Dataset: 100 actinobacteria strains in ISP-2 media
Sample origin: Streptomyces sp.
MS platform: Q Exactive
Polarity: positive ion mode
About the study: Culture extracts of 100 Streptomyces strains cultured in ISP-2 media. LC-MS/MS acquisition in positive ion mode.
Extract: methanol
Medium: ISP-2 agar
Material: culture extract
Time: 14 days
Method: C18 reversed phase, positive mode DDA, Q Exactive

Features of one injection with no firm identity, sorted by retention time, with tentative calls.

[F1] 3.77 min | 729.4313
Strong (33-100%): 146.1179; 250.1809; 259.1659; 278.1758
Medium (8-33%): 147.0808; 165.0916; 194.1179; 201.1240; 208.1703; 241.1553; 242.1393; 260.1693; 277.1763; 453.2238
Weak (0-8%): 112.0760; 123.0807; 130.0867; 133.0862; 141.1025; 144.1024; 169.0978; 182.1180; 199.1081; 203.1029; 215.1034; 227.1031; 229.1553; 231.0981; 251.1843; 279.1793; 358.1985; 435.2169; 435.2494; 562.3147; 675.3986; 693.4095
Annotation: Fragments with one fitting formula: 165.0916 C10H13O2+, 146.1179 C7H16NO2+, 130.0867 C6H12NO2+, 112.0760 C6H10NO+. Ranked ion formulas (unconfirmed): C40H61N2O10+ (score 0.10, explains 96%).

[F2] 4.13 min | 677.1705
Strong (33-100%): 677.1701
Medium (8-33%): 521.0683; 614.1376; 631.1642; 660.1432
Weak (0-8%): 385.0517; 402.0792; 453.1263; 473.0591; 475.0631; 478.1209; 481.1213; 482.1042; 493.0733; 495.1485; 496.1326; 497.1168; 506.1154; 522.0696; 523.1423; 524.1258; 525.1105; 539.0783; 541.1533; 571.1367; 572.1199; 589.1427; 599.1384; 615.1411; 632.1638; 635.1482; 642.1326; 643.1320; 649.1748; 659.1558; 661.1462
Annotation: Precursor loses NH3 to 660.1432, CO to 649.1748, H2O + NH3 to 642.1326, CH2O2 to 631.1642.

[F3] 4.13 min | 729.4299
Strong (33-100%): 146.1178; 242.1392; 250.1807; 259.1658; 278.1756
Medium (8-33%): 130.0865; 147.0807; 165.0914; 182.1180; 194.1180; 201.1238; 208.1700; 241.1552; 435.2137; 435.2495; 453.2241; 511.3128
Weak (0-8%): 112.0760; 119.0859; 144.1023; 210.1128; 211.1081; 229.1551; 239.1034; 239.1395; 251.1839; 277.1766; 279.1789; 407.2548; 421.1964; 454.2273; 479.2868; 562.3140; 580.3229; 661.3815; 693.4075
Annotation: Fragments with one fitting formula: 146.1178 C7H16NO2+, 144.1023 C7H14NO2+, 130.0865 C6H12NO2+, 119.0859 C9H11+, 112.0760 C6H10NO+.

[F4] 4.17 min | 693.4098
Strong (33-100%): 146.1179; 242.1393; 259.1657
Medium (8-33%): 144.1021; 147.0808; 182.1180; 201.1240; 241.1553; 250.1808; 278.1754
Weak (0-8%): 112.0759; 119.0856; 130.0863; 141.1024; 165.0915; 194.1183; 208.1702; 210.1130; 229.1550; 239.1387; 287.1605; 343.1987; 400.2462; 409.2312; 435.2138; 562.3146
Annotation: Fragments with one fitting formula: 146.1179 C7H16NO2+, 144.1021 C7H14NO2+, 119.0856 C9H11+, 112.0759 C6H10NO+.

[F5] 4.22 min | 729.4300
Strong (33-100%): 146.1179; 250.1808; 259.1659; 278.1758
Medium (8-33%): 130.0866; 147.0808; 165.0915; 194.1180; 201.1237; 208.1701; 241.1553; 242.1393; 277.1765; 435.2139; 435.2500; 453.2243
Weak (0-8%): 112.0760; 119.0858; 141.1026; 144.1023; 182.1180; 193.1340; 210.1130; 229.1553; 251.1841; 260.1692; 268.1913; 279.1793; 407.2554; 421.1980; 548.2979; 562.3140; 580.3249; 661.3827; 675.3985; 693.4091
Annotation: Fragments with one fitting formula: 146.1179 C7H16NO2+, 144.1023 C7H14NO2+, 130.0866 C6H12NO2+, 112.0760 C6H10NO+.

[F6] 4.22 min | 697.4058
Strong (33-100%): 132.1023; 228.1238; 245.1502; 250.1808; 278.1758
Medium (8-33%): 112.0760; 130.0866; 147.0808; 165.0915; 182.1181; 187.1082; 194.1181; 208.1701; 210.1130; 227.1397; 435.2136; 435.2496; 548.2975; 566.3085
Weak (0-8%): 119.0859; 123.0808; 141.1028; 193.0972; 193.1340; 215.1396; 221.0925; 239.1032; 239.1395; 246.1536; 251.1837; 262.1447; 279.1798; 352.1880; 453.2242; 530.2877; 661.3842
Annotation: Fragments with one fitting formula: 132.1023 C6H14NO2+, 130.0866 C6H12NO2+, 123.0808 C8H11O+, 119.0859 C9H11+, 112.0760 C6H10NO+. Ranked ion formulas (unconfirmed): C39H57N2O9+ (score 0.10, explains 97%).

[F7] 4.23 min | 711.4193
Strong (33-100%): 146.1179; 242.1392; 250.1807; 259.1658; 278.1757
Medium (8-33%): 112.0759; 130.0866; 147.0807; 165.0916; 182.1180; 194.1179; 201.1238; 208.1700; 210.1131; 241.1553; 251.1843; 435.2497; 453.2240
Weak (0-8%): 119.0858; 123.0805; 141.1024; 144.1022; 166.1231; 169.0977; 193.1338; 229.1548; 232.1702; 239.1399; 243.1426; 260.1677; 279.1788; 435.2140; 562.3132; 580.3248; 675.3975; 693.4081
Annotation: Fragments with one fitting formula: 166.1231 C10H16NO+, 165.0916 C10H13O2+, 146.1179 C7H16NO2+, 144.1022 C7H14NO2+, 141.1024 C7H13N2O+, 130.0866 C6H12NO2+, 112.0759 C6H10NO+. Ranked ion formulas (unconfirmed): C40H59N2O9+ (score 0.08, explains 100%).

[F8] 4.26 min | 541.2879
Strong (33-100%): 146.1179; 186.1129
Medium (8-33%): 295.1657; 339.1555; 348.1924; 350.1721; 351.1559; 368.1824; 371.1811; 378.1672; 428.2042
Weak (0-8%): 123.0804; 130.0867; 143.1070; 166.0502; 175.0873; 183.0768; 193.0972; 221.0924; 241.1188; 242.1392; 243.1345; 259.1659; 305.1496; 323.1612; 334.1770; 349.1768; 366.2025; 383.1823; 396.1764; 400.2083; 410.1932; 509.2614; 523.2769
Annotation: Fragments with one fitting formula: 146.1179 C7H16NO2+. Ranked ion formulas (unconfirmed): C25H41N4O9+ (score 0.14, explains 100%).

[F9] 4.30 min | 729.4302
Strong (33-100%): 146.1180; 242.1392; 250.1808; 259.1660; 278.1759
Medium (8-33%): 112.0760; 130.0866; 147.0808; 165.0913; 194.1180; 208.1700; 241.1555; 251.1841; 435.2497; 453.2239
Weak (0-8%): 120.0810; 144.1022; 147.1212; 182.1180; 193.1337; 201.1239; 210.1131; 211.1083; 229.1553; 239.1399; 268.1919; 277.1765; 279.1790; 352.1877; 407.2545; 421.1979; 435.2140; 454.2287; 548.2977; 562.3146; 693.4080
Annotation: Fragments with one fitting formula: 146.1180 C7H16NO2+, 144.1022 C7H14NO2+, 130.0866 C6H12NO2+, 120.0810 C8H10N+, 112.0760 C6H10NO+.

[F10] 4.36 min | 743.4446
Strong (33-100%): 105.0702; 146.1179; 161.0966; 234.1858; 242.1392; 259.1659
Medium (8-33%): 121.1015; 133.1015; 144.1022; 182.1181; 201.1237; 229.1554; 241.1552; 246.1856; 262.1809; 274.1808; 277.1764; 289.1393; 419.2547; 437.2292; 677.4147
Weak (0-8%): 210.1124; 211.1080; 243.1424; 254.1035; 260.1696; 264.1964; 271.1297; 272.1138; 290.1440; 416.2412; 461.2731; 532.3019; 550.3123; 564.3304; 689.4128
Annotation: Fragments with one fitting formula: 146.1179 C7H16NO2+, 144.1022 C7H14NO2+, 133.1015 C10H13+, 121.1015 C9H13+, 105.0702 C8H9+.

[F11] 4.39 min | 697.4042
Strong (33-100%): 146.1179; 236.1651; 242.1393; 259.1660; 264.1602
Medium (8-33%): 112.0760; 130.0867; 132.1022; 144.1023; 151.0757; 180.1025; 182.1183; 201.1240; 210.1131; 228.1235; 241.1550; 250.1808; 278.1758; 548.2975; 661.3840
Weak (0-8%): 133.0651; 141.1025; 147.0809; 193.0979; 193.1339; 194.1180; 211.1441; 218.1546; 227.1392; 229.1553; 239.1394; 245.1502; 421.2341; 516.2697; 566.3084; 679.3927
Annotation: Precursor loses 2 H2O to 661.3840. Fragments with one fitting formula: 146.1179 C7H16NO2+, 144.1023 C7H14NO2+, 141.1025 C7H13N2O+, 132.1022 C6H14NO2+, 130.0867 C6H12NO2+, 112.0760 C6H10NO+. Ranked ion formulas (unconfirmed): C39H57N2O9+ (score 0.13, explains 100%).

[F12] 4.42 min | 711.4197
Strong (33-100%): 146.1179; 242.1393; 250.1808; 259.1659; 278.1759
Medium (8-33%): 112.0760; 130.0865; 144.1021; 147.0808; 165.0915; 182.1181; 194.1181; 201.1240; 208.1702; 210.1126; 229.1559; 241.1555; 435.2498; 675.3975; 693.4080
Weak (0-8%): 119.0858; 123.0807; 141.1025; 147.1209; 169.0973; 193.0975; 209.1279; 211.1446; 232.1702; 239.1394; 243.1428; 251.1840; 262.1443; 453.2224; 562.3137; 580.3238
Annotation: Precursor loses H2O to 693.4080. Fragments with one fitting formula: 146.1179 C7H16NO2+, 144.1021 C7H14NO2+, 141.1025 C7H13N2O+, 130.0865 C6H12NO2+, 119.0858 C9H11+, 112.0760 C6H10NO+. Ranked ion formulas (unconfirmed): C40H59N2O9+ (score 0.12, explains 100%).

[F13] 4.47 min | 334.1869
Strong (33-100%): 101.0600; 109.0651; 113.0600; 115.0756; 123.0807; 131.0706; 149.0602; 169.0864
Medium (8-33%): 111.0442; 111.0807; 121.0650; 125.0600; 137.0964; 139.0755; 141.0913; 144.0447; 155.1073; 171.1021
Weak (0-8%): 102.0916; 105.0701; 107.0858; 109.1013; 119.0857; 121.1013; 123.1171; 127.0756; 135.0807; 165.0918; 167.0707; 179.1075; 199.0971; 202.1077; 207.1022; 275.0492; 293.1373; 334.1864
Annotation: Best ion formula, uncertain: C15H28NO7+. Confidence 0.88.
Peaks:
- 101.0600: C5H9O2+
- 105.0701: C8H9+
- 107.0858: C8H11+
- 109.0651: C7H9O+
- 109.1013: C8H13+
- 111.0442: C6H7O2+
- 111.0807: C7H11O+
- 113.0600: C6H9O2+
- 115.0756: C6H11O2+
- 119.0857: C9H11+
- 121.0650: C8H9O+
- 121.1013: C9H13+
- 123.0807: C8H11O+
- 123.1171: C9H15+
- 125.0600: C7H9O2+
- 127.0756: C7H11O2+
- 131.0706: C6H11O3+
- 137.0964: C9H13O+
- 139.0755: C8H11O2+
- 141.0913: C8H13O2+
- 149.0602: C9H9O2+
- 155.1073: C9H15O2+
- 165.0918: C10H13O2+
- 167.0707: C9H11O3+
- 169.0864: C9H13O3+
- 171.1021: C9H15O3+
- 179.1075: C11H15O2+
- 199.0971: C10H15O4+
- 202.1077: C9H16NO4+
- 334.1864: C15H28NO7+ (precursor)

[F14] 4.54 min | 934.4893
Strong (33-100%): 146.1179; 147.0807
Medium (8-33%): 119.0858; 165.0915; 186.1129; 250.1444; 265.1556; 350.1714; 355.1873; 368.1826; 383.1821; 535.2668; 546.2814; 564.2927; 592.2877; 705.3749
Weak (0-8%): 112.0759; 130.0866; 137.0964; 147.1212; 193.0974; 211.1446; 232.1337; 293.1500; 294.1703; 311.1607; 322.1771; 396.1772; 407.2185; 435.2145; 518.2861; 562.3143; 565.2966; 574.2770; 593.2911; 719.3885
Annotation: Fragments with one fitting formula: 146.1179 C7H16NO2+, 130.0866 C6H12NO2+, 119.0858 C9H11+.

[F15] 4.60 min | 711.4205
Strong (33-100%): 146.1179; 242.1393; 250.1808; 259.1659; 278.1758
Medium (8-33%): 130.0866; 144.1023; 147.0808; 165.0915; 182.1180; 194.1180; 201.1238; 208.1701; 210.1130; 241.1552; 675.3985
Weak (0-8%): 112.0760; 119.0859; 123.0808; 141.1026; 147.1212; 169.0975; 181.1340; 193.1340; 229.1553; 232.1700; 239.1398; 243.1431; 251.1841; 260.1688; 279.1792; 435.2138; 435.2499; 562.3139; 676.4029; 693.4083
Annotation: Precursor loses 2 H2O to 675.3985. Fragments with one fitting formula: 146.1179 C7H16NO2+, 144.1023 C7H14NO2+, 141.1026 C7H13N2O+, 130.0866 C6H12NO2+, 112.0760 C6H10NO+. Ranked ion formulas (unconfirmed): C40H59N2O9+ (score 0.20, explains 100%).
